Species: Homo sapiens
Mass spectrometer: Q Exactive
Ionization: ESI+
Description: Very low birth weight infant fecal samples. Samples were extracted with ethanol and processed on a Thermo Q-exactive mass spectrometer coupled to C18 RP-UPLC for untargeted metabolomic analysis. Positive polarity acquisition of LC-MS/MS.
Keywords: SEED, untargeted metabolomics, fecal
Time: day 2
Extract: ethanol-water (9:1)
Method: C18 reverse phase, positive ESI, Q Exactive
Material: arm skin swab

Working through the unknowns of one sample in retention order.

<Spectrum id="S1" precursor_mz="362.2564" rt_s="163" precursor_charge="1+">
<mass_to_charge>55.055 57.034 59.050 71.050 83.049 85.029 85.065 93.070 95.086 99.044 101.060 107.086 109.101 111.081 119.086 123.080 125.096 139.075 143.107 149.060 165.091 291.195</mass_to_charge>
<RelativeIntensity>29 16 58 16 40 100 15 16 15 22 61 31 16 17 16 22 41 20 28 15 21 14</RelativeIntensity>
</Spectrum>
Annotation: C18H36NO6+; most likely C18H32O6 as [M+NH4]+. No structure assigned. (p = 0.89).
Peak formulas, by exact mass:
- m/z 291.195 C18H27O3+
- m/z 165.091 C10H13O2+
- m/z 149.060 C9H9O2+
- m/z 143.107 C8H15O2+
- m/z 139.075 C8H11O2+
- m/z 125.096 C8H13O+
- m/z 123.080 C8H11O+
- m/z 119.086 C9H11+
- m/z 111.081 C7H11O+
- m/z 109.101 C8H13+
- m/z 107.086 C8H11+
- m/z 101.060 C5H9O2+
- m/z 99.044 C5H7O2+
- m/z 95.086 C7H11+
- m/z 93.070 C7H9+
- m/z 85.065 C5H9O+
- m/z 85.029 C4H5O2+
- m/z 83.049 C5H7O+
- m/z 71.050 C4H7O+
- m/z 59.050 C3H7O+
- m/z 57.034 C3H5O+
- m/z 55.055 C4H7+

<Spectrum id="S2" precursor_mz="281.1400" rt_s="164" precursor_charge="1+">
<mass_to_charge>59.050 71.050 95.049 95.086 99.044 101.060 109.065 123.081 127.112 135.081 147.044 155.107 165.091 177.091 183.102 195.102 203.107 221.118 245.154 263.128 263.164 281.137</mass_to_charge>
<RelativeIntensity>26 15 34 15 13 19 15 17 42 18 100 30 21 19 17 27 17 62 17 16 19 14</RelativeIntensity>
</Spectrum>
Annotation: C15H21O5+; most likely C15H20O5 as [M+H]+. No structure assigned. (p = 0.76).
Structure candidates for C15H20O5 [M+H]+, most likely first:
- Phaseic acid, CC(C=CC1(O)C2(C)COC1(C)CC(=O)C2)=CC(=O)O, p=31%
- something else, p=69%
Peak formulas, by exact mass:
- m/z 281.137 precursor
- m/z 263.128 C15H19O4+
- m/z 221.118 C13H17O3+
- m/z 203.107 C13H15O2+
- m/z 195.102 C11H15O3+
- m/z 183.102 C10H15O3+
- m/z 177.091 C11H13O2+
- m/z 165.091 C10H13O2+
- m/z 155.107 C9H15O2+
- m/z 147.044 C9H7O2+
- m/z 135.081 C9H11O+
- m/z 127.112 C8H15O+
- m/z 123.081 C8H11O+
- m/z 109.065 C7H9O+
- m/z 101.060 C5H9O2+
- m/z 99.044 C5H7O2+
- m/z 95.086 C7H11+
- m/z 95.049 C6H7O+
- m/z 71.050 C4H7O+
- m/z 59.050 C3H7O+

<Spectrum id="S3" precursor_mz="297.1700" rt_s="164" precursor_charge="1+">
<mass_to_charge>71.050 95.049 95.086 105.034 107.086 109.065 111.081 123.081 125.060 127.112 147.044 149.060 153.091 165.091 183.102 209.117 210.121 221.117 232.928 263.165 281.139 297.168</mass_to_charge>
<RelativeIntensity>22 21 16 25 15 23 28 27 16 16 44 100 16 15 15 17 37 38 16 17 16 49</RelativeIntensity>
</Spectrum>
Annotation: Tentative composition C16H25O5+. Another ion of the same compound would help confirm this. (p = 0.82).
Peak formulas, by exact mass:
- m/z 297.168 precursor
- m/z 281.139 C15H21O5+
- m/z 221.117 C13H17O3+
- m/z 209.117 C12H17O3+
- m/z 183.102 C10H15O3+
- m/z 165.091 C10H13O2+
- m/z 153.091 C9H13O2+
- m/z 149.060 C9H9O2+
- m/z 147.044 C9H7O2+
- m/z 127.112 C8H15O+
- m/z 125.060 C7H9O2+
- m/z 123.081 C8H11O+
- m/z 111.081 C7H11O+
- m/z 109.065 C7H9O+
- m/z 107.086 C8H11+
- m/z 105.034 C7H5O+
- m/z 95.086 C7H11+
- m/z 95.049 C6H7O+
- m/z 71.050 C4H7O+

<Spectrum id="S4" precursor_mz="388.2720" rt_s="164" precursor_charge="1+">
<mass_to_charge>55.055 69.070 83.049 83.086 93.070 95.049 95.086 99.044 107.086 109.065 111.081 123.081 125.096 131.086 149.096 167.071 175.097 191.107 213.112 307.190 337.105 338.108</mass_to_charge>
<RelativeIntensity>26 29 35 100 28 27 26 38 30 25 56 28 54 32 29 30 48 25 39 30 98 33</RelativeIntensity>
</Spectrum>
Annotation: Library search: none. No formula scored well. Low-mass fragments fit 131.086 C10H11+, 107.086 C8H11+, 95.086 C7H11+, 93.070 C7H9+, 83.086 C6H11+, 69.070 C5H9+, 55.055 C4H7+.

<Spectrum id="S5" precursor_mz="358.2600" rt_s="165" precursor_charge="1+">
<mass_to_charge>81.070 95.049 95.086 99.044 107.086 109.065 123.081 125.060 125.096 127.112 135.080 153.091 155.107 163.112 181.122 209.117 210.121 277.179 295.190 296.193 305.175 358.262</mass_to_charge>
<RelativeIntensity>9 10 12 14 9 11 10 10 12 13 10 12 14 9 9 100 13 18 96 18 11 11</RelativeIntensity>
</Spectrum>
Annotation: C19H36NO5+; most likely C19H32O5 as [M+NH4]+. No structure assigned. A better scan would help confirm this. (p = 0.79).
Peak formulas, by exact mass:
- m/z 358.262 precursor
- m/z 295.190 C17H27O4+
- m/z 277.179 C17H25O3+
- m/z 181.122 C11H17O2+
- m/z 163.112 C11H15O+
- m/z 155.107 C9H15O2+
- m/z 153.091 C9H13O2+
- m/z 135.080 C9H11O+
- m/z 127.112 C8H15O+
- m/z 125.096 C8H13O+
- m/z 125.060 C7H9O2+
- m/z 123.081 C8H11O+
- m/z 109.065 C7H9O+
- m/z 107.086 C8H11+
- m/z 99.044 C5H7O2+
- m/z 95.086 C7H11+
- m/z 95.049 C6H7O+
- m/z 81.070 C6H9+

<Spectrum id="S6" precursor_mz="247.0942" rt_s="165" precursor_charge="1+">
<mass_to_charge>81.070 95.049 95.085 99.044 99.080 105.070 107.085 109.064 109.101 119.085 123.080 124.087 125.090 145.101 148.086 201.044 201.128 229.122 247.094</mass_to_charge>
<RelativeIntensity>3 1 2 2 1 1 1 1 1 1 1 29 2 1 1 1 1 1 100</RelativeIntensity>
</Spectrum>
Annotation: Tentative composition C12H16NaO4+.

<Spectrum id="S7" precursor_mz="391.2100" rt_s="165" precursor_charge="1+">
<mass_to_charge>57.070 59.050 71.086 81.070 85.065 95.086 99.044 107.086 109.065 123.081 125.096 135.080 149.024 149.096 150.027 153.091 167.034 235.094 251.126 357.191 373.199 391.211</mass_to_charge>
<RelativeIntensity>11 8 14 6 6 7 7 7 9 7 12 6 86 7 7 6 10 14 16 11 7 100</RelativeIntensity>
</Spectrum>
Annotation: C20H32NaO6+; most likely C20H32O6 as [M+Na]+. No structure assigned. (p = 0.73).
Peak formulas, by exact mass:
- m/z 391.211 precursor
- m/z 373.199 C20H30NaO5+
- m/z 251.126 C12H20NaO4+
- m/z 235.094 C11H16NaO4+
- m/z 167.034 C8H7O4+
- m/z 153.091 C9H13O2+
- m/z 149.096 C10H13O+
- m/z 149.024 C8H5O3+
- m/z 135.080 C9H11O+
- m/z 125.096 C8H13O+
- m/z 123.081 C8H11O+
- m/z 109.065 C7H9O+
- m/z 107.086 C8H11+
- m/z 99.044 C5H7O2+
- m/z 95.086 C7H11+
- m/z 85.065 C5H9O+
- m/z 81.070 C6H9+
- m/z 71.086 C5H11+
- m/z 59.050 C3H7O+
- m/z 57.070 C4H9+

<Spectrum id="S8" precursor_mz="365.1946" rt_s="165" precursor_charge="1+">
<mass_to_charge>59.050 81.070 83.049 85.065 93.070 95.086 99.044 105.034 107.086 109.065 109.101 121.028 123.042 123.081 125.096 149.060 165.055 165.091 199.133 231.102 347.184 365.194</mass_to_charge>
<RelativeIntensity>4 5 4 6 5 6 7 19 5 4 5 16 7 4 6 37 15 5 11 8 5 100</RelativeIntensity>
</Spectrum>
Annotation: Tentative composition C20H29O6+. A better scan would help confirm this. (p = 0.82).
Peak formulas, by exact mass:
- m/z 365.194 precursor
- m/z 347.184 C20H27O5+
- m/z 231.102 C14H15O3+
- m/z 199.133 C11H19O3+
- m/z 165.091 C10H13O2+
- m/z 165.055 C9H9O3+
- m/z 149.060 C9H9O2+
- m/z 125.096 C8H13O+
- m/z 123.081 C8H11O+
- m/z 121.028 C7H5O2+
- m/z 109.101 C8H13+
- m/z 109.065 C7H9O+
- m/z 107.086 C8H11+
- m/z 105.034 C7H5O+
- m/z 99.044 C5H7O2+
- m/z 95.086 C7H11+
- m/z 93.070 C7H9+
- m/z 85.065 C5H9O+
- m/z 83.049 C5H7O+
- m/z 81.070 C6H9+
- m/z 59.050 C3H7O+

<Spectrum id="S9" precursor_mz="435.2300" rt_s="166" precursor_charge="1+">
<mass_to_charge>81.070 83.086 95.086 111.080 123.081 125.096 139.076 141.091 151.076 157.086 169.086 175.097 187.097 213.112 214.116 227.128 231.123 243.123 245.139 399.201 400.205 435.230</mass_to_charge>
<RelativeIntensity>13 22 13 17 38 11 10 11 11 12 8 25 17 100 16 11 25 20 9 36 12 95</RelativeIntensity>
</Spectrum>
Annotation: Tentative composition C26H36KO3+. Another ion of the same compound would help confirm this.

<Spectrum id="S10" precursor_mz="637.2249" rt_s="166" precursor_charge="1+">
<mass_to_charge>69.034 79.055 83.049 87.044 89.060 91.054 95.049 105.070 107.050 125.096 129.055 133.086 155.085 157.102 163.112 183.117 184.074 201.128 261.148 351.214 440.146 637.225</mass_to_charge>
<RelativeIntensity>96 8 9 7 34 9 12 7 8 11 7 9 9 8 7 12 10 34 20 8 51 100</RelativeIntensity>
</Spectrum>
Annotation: C32H38NaO12+; most likely C32H38O12 as [M+Na]+. No structure assigned. A better scan would help confirm this. (p = 0.78).
Structure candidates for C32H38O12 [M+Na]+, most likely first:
- buddlenol C, COc1cc(C(O)C(CO)Oc2c(OC)cc(C3OCC4C(c5cc(OC)c(O)c(OC)c5)OCC34)cc2OC)ccc1O, p=13%
- something else, p=87%
Peak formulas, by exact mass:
- m/z 637.225 precursor
- m/z 201.128 C14H17O+
- m/z 183.117 C14H15+
- m/z 163.112 C11H15O+
- m/z 157.102 C12H13+
- m/z 155.085 C12H11+
- m/z 133.086 C6H13O3+
- m/z 129.055 C6H9O3+
- m/z 125.096 C8H13O+
- m/z 107.050 C7H7O+
- m/z 105.070 C8H9+
- m/z 95.049 C6H7O+
- m/z 91.054 C7H7+
- m/z 89.060 C4H9O2+
- m/z 87.044 C4H7O2+
- m/z 83.049 C5H7O+
- m/z 79.055 C6H7+
- m/z 69.034 C4H5O+

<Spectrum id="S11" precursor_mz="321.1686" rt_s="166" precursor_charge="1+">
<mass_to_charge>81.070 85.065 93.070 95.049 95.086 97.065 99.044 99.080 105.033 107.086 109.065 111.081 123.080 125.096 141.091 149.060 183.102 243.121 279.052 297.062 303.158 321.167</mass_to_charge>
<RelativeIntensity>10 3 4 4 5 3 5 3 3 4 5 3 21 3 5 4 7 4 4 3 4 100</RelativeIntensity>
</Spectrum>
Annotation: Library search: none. Candidate ion formulas, none certain: C18H25O5+ (score 0.76, explains 87%). Top candidate: [M+H]+ of C18H24O5. If C18H25O5+: peaks explained: 303.158 C18H23O4+, 183.102 C10H15O3+, 149.060 C9H9O2+, 141.091 C8H13O2+, 125.096 C8H13O+, 123.080 C8H11O+, 111.081 C7H11O+, 109.065 C7H9O+, 107.086 C8H11+, 105.033 C7H5O+, 99.080 C6H11O+, 99.044 C5H7O2+, 97.065 C6H9O+, 95.086 C7H11+, 95.049 C6H7O+, 93.070 C7H9+, 85.065 C5H9O+, 81.070 C6H9+. Mass differences fit H2O to 303.158, C6H6 to 243.121.

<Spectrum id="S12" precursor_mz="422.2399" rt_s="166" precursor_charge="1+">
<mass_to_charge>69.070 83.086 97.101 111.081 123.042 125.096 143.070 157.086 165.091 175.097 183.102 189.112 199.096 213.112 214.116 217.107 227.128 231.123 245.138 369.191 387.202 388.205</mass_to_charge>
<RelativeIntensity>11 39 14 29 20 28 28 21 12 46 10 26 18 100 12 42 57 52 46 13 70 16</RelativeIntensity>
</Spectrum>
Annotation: Tentative composition C19H36NO9+.
Peak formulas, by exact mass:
- m/z 387.202 C19H31O8+
- m/z 369.191 C19H29O7+
- m/z 245.138 C12H21O5+
- m/z 231.123 C11H19O5+
- m/z 227.128 C12H19O4+
- m/z 217.107 C10H17O5+
- m/z 213.112 C11H17O4+
- m/z 199.096 C10H15O4+
- m/z 189.112 C9H17O4+
- m/z 183.102 C10H15O3+
- m/z 175.097 C8H15O4+
- m/z 165.091 C10H13O2+
- m/z 157.086 C8H13O3+
- m/z 143.070 C7H11O3+
- m/z 125.096 C8H13O+
- m/z 111.081 C7H11O+
- m/z 97.101 C7H13+
- m/z 83.086 C6H11+
- m/z 69.070 C5H9+

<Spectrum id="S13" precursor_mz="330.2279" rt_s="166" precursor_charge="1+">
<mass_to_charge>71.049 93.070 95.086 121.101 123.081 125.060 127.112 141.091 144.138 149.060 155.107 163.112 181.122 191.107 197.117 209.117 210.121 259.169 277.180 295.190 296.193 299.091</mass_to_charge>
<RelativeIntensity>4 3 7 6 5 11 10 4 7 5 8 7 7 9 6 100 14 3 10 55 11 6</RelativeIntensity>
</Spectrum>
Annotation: C17H32NO5+; most likely C17H28O5 as [M+NH4]+. No structure assigned. Some main peaks are unassigned, so the spectrum may be mixed.

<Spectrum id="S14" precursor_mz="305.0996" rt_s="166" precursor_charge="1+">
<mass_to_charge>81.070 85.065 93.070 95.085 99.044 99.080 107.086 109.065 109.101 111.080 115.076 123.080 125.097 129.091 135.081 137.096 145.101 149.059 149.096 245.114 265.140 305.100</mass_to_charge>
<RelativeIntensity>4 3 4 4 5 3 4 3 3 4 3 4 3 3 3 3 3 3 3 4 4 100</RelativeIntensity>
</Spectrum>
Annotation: C14H18NaO6+; most likely C14H18O6 as [M+Na]+. No structure assigned. (p = 0.79).
Structure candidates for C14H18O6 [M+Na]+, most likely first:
- diethyl 2,5-dioxobicyclo[2.2.2]octane-1,4-dicarboxylate, CCOC(=O)C12CCC(C(=O)OCC)(CC1=O)C(=O)C2, p=12%
- something else, p=88%
Peak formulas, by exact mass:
- m/z 305.100 precursor
- m/z 149.096 C10H13O+
- m/z 149.059 C9H9O2+
- m/z 145.101 C11H13+
- m/z 137.096 C9H13O+
- m/z 135.081 C9H11O+
- m/z 129.091 C7H13O2+
- m/z 125.097 C8H13O+
- m/z 123.080 C8H11O+
- m/z 115.076 C6H11O2+
- m/z 111.080 C7H11O+
- m/z 109.101 C8H13+
- m/z 109.065 C7H9O+
- m/z 107.086 C8H11+
- m/z 99.080 C6H11O+
- m/z 99.044 C5H7O2+
- m/z 95.085 C7H11+
- m/z 93.070 C7H9+
- m/z 85.065 C5H9O+
- m/z 81.070 C6H9+

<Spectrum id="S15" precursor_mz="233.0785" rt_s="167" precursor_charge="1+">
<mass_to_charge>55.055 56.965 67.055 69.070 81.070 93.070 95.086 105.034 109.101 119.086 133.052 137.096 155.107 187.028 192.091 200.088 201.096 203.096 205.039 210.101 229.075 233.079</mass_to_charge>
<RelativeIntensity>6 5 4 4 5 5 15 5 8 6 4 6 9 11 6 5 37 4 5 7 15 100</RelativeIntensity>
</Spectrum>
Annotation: C11H14NaO4+; most likely C11H14O4 as [M+Na]+. No structure assigned.

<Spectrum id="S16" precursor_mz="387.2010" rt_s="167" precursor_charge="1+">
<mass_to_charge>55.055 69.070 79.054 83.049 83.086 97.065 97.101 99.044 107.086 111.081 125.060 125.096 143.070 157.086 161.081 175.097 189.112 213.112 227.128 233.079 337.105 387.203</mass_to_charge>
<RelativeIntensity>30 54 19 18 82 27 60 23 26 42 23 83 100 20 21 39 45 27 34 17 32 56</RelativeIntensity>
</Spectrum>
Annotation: C19H31O8+; most likely C19H30O8 as [M+H]+. No structure assigned. (p = 0.78).
Peak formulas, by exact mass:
- m/z 387.203 precursor
- m/z 227.128 C12H19O4+
- m/z 213.112 C11H17O4+
- m/z 189.112 C9H17O4+
- m/z 175.097 C8H15O4+
- m/z 161.081 C7H13O4+
- m/z 157.086 C8H13O3+
- m/z 143.070 C7H11O3+
- m/z 125.096 C8H13O+
- m/z 125.060 C7H9O2+
- m/z 111.081 C7H11O+
- m/z 107.086 C8H11+
- m/z 99.044 C5H7O2+
- m/z 97.101 C7H13+
- m/z 97.065 C6H9O+
- m/z 83.086 C6H11+
- m/z 83.049 C5H7O+
- m/z 79.054 C6H7+
- m/z 69.070 C5H9+
- m/z 55.055 C4H7+

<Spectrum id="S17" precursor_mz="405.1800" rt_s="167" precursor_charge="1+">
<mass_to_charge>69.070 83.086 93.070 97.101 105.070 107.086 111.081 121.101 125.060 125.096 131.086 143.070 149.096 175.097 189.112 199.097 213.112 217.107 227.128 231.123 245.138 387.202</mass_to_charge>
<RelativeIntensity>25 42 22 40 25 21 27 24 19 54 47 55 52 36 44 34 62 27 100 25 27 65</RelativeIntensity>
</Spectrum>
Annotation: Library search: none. No formula scored well. Low-mass fragments fit 131.086 C10H11+, 121.101 C9H13+, 107.086 C8H11+, 105.070 C8H9+, 97.101 C7H13+, 93.070 C7H9+, 83.086 C6H11+, 69.070 C5H9+.

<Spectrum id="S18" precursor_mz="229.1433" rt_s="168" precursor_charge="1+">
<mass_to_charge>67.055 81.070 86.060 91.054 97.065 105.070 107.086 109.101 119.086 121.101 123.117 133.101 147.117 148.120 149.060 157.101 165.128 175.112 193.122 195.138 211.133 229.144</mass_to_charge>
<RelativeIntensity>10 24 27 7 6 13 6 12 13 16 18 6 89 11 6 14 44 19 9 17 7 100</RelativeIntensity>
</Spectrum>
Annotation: Tentatively the lipid FA 12:2;O2 (C12H20O4, [M+H]+). (p = 0.67).
Peak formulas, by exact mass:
- m/z 229.144 precursor
- m/z 211.133 C12H19O3+
- m/z 193.122 C12H17O2+
- m/z 175.112 C12H15O+
- m/z 165.128 C11H17O+
- m/z 157.101 C12H13+
- m/z 149.060 C9H9O2+
- m/z 147.117 C11H15+
- m/z 133.101 C10H13+
- m/z 123.117 C9H15+
- m/z 121.101 C9H13+
- m/z 119.086 C9H11+
- m/z 109.101 C8H13+
- m/z 107.086 C8H11+
- m/z 105.070 C8H9+
- m/z 97.065 C6H9O+
- m/z 91.054 C7H7+
- m/z 81.070 C6H9+
- m/z 67.055 C5H7+

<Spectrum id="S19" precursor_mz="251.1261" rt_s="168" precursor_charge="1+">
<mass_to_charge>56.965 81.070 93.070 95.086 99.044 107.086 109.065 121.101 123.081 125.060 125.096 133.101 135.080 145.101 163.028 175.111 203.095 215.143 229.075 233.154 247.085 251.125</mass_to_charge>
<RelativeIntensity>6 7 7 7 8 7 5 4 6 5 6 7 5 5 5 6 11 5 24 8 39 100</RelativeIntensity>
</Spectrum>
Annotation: C12H20NaO4+; most likely C12H20O4 as [M+Na]+. No structure assigned.

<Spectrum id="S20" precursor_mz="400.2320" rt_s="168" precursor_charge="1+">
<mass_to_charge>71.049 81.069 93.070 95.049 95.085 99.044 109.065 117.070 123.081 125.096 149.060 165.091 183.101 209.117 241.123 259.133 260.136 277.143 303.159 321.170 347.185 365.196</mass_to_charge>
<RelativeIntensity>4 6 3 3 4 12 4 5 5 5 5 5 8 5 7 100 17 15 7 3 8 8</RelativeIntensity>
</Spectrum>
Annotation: Tentative composition C20H34NO7+. A better scan would help confirm this. Some main peaks are unassigned, so the spectrum may be mixed.

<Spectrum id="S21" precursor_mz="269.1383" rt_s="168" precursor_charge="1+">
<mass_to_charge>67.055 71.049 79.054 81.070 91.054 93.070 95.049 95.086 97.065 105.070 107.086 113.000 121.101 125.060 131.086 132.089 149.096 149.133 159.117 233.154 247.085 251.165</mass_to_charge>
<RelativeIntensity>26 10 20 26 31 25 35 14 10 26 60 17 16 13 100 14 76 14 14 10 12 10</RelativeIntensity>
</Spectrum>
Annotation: C14H21O5+; most likely C14H20O5 as [M+H]+. No structure assigned. (p = 0.84).
Peak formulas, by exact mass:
- m/z 159.117 C12H15+
- m/z 149.133 C11H17+
- m/z 149.096 C10H13O+
- m/z 131.086 C10H11+
- m/z 125.060 C7H9O2+
- m/z 121.101 C9H13+
- m/z 107.086 C8H11+
- m/z 105.070 C8H9+
- m/z 97.065 C6H9O+
- m/z 95.086 C7H11+
- m/z 95.049 C6H7O+
- m/z 93.070 C7H9+
- m/z 91.054 C7H7+
- m/z 81.070 C6H9+
- m/z 79.054 C6H7+
- m/z 71.049 C4H7O+
- m/z 67.055 C5H7+

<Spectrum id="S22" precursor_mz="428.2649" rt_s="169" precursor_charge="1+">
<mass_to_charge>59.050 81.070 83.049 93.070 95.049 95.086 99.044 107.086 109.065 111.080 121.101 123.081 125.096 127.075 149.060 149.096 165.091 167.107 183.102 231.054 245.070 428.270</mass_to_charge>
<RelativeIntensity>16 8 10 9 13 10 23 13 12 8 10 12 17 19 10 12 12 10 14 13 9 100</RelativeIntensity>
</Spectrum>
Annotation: C22H38NO7+; most likely C22H34O7 as [M+NH4]+. No structure assigned. A better scan would help confirm this. (p = 0.82).
Peak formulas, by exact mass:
- m/z 183.102 C10H15O3+
- m/z 167.107 C10H15O2+
- m/z 165.091 C10H13O2+
- m/z 149.096 C10H13O+
- m/z 149.060 C9H9O2+
- m/z 127.075 C7H11O2+
- m/z 125.096 C8H13O+
- m/z 123.081 C8H11O+
- m/z 121.101 C9H13+
- m/z 111.080 C7H11O+
- m/z 109.065 C7H9O+
- m/z 107.086 C8H11+
- m/z 99.044 C5H7O2+
- m/z 95.086 C7H11+
- m/z 95.049 C6H7O+
- m/z 93.070 C7H9+
- m/z 83.049 C5H7O+
- m/z 81.070 C6H9+
- m/z 59.050 C3H7O+
